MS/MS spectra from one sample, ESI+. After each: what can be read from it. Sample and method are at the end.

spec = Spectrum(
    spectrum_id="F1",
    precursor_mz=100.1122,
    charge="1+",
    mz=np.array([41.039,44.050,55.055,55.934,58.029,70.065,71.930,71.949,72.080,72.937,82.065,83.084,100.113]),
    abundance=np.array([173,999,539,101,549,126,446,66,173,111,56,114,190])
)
Neutral losses: C2H4 to 72.080, C2H7N to 55.055, C4H8 to 44.050, C3H9N to 41.039. Best ion formula, uncertain: C6H14N+. This spectrum alone may not be enough to confirm it. (p = 0.84).
Possible structures for C6H13N [M+H]+ (probability): CC1CCCCN1 (0.09) | Cyclohexylamine, NC1CCCCC1 (0.05) | not listed (0.86)

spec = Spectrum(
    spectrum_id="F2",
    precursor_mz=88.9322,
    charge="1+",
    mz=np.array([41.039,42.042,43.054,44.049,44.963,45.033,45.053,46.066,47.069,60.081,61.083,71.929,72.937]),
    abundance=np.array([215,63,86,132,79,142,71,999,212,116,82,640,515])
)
Reads as iron adduct ion (FeHO2+). (p = 0.97).

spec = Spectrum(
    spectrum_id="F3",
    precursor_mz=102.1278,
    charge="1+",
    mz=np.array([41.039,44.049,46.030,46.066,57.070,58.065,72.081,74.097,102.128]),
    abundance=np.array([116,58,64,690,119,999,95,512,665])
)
Neutral losses: C2H4 to 74.097, C2H7N to 57.070, C4H8 to 46.066. [M+H]+ of C6H15N, probably Triethylamine, CCN(CC)CC. Likely class: Organonitrogen compounds. (p = 0.80).
Possible structures for C6H15N [M+H]+ (probability): Triethylamine, CCN(CC)CC (0.80) | not listed (0.20)

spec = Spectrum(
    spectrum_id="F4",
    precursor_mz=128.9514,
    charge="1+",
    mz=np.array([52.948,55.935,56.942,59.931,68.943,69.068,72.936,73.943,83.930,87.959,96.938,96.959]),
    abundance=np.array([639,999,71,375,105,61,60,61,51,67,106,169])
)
Reads as inorganic or metal-containing ion. (p = 0.80).

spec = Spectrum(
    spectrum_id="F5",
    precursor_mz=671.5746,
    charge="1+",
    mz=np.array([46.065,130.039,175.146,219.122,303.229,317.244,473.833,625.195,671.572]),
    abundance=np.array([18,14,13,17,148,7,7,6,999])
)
Tentatively the lipid CE 18:2 (C45H76O2, [M+Na]+). (p = 0.63).

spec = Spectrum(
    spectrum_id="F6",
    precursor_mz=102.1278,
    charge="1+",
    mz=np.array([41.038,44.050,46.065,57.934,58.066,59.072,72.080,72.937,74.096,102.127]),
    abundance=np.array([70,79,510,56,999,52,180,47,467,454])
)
Neutral losses: C2H4 to 74.096, C4H8 to 46.065. [M+H]+ of C6H15N, probably Triethylamine, CCN(CC)CC. Likely class: Organonitrogen compounds. (p = 0.80).
Possible structures for C6H15N [M+H]+ (probability): Triethylamine, CCN(CC)CC (0.80) | not listed (0.20)

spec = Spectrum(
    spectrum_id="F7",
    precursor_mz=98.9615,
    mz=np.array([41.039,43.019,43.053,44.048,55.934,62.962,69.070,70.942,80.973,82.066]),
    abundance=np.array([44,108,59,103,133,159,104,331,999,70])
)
Reads as inorganic or metal-containing ion. (p = 0.80).

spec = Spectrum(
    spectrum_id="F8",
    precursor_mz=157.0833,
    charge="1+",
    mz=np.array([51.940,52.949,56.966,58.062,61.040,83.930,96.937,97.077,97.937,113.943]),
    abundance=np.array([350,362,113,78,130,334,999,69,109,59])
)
Reads as inorganic or metal-containing ion. (p = 0.80).

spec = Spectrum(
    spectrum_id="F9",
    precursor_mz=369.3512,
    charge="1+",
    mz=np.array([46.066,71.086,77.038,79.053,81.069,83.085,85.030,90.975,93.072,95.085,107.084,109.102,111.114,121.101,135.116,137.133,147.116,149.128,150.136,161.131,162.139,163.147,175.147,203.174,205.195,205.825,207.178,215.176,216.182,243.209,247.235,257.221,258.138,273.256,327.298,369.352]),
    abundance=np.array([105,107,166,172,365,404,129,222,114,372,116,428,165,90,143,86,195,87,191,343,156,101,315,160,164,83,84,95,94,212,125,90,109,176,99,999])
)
Composition C27H45+; not identified further.

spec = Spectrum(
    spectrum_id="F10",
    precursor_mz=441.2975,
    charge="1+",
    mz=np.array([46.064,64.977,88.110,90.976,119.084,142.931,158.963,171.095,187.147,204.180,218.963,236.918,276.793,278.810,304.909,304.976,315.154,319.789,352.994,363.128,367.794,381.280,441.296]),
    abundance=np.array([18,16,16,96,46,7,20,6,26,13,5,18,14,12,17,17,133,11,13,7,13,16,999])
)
Best ion formula, uncertain: C26H42NaO4+. This spectrum alone may not be enough to confirm it.

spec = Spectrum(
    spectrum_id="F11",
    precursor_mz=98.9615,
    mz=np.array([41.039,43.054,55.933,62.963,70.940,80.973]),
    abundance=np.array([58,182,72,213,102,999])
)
Reads as inorganic or metal-containing ion. (p = 0.80).

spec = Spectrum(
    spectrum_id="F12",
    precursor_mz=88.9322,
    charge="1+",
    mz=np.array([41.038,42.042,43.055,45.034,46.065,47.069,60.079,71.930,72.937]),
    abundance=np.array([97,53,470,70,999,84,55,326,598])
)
Reads as iron adduct ion (FeHO2+). (p = 0.97).

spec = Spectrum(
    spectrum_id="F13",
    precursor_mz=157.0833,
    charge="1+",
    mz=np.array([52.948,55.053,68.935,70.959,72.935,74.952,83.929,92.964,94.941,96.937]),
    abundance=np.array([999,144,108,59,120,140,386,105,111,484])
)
Reads as inorganic or metal-containing ion. (p = 0.80).

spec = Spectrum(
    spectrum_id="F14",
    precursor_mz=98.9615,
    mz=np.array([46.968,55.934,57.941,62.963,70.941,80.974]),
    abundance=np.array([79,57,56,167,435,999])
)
Reads as inorganic or metal-containing ion. (p = 0.80).

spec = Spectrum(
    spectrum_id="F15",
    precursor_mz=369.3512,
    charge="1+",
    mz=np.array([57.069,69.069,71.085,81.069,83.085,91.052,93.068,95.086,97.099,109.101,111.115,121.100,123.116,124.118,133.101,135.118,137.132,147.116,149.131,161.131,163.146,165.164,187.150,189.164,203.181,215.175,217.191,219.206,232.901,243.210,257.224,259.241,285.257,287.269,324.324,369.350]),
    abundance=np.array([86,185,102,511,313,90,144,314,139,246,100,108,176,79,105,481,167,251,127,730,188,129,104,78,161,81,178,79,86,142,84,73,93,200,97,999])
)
Small ions: 147.116 C11H15+, 109.101 C8H13+, 95.086 C7H11+, 83.085 C6H11+, 81.069 C6H9+.

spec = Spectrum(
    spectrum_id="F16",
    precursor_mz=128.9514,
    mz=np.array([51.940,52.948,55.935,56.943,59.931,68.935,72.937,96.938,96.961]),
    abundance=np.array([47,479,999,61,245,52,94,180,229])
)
Reads as inorganic or metal-containing ion. (p = 0.80).

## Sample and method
Source: Homo sapiens
Mass spectrometer: 6545 Q-TOF LC/MS
Study: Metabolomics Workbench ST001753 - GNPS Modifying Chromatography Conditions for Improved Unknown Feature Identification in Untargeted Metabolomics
Keywords: GNPS
Repository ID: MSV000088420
